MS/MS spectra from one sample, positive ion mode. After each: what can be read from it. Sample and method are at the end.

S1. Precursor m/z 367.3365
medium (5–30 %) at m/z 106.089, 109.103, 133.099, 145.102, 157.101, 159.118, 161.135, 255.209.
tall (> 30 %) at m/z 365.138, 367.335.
Small ions: 159.118 C12H15+, 145.102 C11H13+. tR 476 s.

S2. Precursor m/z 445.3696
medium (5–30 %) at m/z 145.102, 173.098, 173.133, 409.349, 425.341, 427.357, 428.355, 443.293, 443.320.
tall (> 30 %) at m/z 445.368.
Tentative composition C29H49O3+. tR 477 s.

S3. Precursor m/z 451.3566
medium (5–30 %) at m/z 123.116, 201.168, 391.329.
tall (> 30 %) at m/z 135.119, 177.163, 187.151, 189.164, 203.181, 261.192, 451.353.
Not annotated. tR 477 s.

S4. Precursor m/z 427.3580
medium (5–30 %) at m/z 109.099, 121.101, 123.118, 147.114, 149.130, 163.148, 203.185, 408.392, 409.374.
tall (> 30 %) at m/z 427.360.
Ion formula C29H47O2+; adduct and structure open. tR 478 s.

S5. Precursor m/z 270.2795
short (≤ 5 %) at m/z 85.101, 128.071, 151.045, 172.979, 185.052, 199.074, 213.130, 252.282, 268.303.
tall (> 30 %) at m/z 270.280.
Tentative composition C17H36NO+. This scan alone may not settle the call. tR 479 s.

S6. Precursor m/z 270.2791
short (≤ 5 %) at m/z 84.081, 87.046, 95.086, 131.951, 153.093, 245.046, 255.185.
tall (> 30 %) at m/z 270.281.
Tentative composition C17H36NO+. This scan alone may not settle the call. tR 480 s.

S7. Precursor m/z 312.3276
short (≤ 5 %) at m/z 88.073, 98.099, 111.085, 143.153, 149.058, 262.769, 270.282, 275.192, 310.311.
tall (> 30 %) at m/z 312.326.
Tentative composition C20H42NO+. The call may need more than this one scan. tR 481 s.

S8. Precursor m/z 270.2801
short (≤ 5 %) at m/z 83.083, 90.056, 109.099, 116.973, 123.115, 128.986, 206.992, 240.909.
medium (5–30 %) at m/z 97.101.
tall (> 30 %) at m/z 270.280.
Tentative composition C17H36NO+. tR 481 s.

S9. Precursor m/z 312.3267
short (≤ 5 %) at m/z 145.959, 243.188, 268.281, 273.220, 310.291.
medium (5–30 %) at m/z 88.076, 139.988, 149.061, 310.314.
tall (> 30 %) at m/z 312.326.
Tentative composition C20H42NO+. tR 483 s.

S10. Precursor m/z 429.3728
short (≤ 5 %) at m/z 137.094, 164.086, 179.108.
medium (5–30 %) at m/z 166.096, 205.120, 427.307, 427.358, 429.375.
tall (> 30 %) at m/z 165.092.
Tentative composition C29H49O2+. This scan alone may not settle the call. tR 483 s.
Assigned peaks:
165.092 C10H13O2+
179.108 C11H15O2+
429.375 C29H49O2+ precursor

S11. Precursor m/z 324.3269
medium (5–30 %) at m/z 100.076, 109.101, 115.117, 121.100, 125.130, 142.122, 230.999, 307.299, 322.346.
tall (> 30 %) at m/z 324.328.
Tentative composition C21H42NO+. This scan alone may not settle the call. tR 484 s.

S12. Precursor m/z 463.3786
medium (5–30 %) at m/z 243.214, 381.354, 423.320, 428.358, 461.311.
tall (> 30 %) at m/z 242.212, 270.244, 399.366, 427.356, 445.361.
Tentative composition C29H51O4+. tR 484 s.

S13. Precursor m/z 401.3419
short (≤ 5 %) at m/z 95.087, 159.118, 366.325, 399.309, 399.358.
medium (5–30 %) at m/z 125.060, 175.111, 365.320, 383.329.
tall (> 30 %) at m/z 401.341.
Ion formula C27H45O2+; adduct and structure open. tR 485 s.

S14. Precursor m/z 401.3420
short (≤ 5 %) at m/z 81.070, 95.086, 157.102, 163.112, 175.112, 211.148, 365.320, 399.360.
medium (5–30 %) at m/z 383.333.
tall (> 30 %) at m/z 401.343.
Ion formula C27H45O2+; adduct and structure open. tR 485 s.

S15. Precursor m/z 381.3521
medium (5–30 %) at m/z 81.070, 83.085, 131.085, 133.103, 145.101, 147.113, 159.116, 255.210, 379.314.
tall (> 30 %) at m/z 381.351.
Ion formula C28H45+; adduct and structure open. This scan alone may not settle the call. tR 486 s.

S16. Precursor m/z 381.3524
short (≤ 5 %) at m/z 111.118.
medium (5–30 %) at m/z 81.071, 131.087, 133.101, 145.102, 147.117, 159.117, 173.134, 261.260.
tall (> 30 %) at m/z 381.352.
Tentative composition C28H45+. tR 487 s.
Assigned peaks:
131.087 C10H11+
133.101 C10H13+
145.102 C11H13+
147.117 C11H15+
159.117 C12H15+
261.260 C19H33+
381.352 C28H45+ precursor

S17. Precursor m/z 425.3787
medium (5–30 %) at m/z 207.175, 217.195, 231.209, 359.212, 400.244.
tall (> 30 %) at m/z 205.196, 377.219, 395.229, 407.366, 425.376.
Unassigned. tR 488 s.

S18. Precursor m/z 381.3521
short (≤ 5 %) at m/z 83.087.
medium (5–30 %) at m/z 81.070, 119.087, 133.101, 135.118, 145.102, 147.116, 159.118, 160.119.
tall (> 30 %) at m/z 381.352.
Tentative composition C28H45+. tR 489 s.

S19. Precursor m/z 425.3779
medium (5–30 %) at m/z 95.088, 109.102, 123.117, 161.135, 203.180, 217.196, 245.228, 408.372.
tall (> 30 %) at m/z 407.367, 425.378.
Ion formula C30H49O+; adduct and structure open. tR 489 s.

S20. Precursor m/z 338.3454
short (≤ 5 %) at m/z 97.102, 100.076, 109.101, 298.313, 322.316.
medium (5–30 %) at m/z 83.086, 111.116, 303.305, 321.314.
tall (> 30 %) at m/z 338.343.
Small ions: 109.101 C8H13+, 100.076 C5H10NO+, 97.102 C7H13+, 83.086 C6H11+. tR 491 s.

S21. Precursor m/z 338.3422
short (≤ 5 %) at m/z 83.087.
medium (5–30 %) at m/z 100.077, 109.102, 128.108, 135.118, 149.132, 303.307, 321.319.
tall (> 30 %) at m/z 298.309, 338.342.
Ion formula C22H44NO+; adduct and structure open. tR 494 s.

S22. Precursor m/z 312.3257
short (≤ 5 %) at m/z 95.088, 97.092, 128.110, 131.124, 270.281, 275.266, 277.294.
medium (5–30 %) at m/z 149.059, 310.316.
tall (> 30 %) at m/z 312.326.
Ion formula C20H42NO+; adduct and structure open. This scan alone may not settle the call. tR 495 s.

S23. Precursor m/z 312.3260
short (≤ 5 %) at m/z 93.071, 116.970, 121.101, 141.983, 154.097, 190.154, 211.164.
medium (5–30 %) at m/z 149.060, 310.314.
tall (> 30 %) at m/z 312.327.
Ion formula C20H42NO+; adduct and structure open. This scan alone may not settle the call. tR 495 s.

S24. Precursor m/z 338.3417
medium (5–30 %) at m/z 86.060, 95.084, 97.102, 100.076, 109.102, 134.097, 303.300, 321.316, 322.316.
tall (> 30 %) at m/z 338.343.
Likely the lipid FA 22:1 amide (C22H43NO, [M+H]+). tR 495 s.

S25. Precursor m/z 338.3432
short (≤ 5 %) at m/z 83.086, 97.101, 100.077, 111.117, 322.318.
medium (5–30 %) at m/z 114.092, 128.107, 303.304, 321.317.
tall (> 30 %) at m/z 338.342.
A weak lead: FA 22:1 amide, C22H43NO, [M+H]+. tR 496 s.
Assigned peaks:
83.086 C6H11+
111.117 C8H15+
114.092 C6H12NO+
128.107 C7H14NO+
321.317 C22H41O+ (loss of NH3)
338.342 C22H44NO+ precursor

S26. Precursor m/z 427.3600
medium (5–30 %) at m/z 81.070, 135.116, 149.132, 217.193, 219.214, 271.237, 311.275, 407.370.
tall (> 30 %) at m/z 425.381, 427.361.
Small ions: 81.070 C6H9+. tR 496 s.

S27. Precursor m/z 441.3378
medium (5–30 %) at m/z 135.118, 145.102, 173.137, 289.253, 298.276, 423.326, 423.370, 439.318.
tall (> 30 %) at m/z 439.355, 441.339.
Tentative composition C29H45O3+. tR 496 s.

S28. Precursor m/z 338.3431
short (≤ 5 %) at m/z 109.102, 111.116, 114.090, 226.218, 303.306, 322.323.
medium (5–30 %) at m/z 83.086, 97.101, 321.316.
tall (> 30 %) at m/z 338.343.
A weak lead: FA 22:1 amide, C22H43NO, [M+H]+. tR 497 s.
Assigned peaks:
83.086 C6H11+
97.101 C7H13+
109.102 C8H13+
226.218 C14H28NO+
303.306 C22H39+ (loss of H2O + NH3)
321.316 C22H41O+ (loss of NH3)
338.343 C22H44NO+ precursor

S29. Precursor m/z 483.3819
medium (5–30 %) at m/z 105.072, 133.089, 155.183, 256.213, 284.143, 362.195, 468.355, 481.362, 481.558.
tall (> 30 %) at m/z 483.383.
No annotation. tR 497 s.

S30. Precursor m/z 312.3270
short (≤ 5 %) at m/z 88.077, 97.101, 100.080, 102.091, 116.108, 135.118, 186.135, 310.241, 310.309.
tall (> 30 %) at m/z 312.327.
Ion C20H42NO+, likely [M+H]+ of C20H41NO; structure open. tR 497 s.

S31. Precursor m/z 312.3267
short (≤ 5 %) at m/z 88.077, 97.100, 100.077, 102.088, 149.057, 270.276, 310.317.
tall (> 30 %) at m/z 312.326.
Ion formula C20H42NO+; adduct and structure open. tR 498 s.

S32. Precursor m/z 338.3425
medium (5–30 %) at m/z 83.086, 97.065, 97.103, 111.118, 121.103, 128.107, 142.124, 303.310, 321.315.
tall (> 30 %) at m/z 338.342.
Likely the lipid FA 22:1 amide (C22H43NO, [M+H]+). tR 498 s.

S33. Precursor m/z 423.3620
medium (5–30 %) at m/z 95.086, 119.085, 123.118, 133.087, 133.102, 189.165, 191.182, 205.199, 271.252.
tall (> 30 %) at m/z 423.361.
Small ions: 133.102 C10H13+, 133.087 C6H13O3+, 123.118 C9H15+, 95.086 C7H11+. Possible markers: 133.087 (polyethylene glycol unit). tR 498 s.

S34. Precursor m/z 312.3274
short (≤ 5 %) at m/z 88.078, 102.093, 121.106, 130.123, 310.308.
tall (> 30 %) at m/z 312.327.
Ion C20H42NO+, likely [M+H]+ of C20H41NO; structure open. tR 499 s.

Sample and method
MS platform: maXis
Sample metadata: run type: blank
Data set: Danone fermentation study
Tags: fecal, fermentation, fermented foods
